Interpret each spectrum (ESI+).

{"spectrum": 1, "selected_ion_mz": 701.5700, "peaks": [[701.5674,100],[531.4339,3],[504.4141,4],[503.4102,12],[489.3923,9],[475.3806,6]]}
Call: Tentative composition C44H77O6+. This scan alone may not settle the call. Observed at 516 s.

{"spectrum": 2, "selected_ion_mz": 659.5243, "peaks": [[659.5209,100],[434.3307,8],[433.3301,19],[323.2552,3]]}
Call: Tentative composition C41H71O6+. Observed at 517 s.

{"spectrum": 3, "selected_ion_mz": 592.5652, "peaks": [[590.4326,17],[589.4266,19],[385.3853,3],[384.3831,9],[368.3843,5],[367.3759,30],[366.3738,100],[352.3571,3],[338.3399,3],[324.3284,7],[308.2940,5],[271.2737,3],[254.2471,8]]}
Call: Fragment formulas: 384.3831 C24H50NO2+, 254.2471 C16H32NO+. Tentative composition C38H74NO3+. Observed at 521 s.

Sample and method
MS platform: maXis
Study design: Synthetic mixtures of acyl esters were made by esterification with fatty acids of different chain lengths and analysed by LC-MS/MS to create reference MS/MS spectra. These spectra support reverse metabolomics searches of public data. No biological comparison is designed.
Sample: method: LC-MS/MS, maXis Q-ToF, positive mode; run type: standard; material: synthetic acyl ester mixture with fatty acid C14:1
Project: Synthetic mixtures of acyl esters
Keywords: acyl esters, lipid
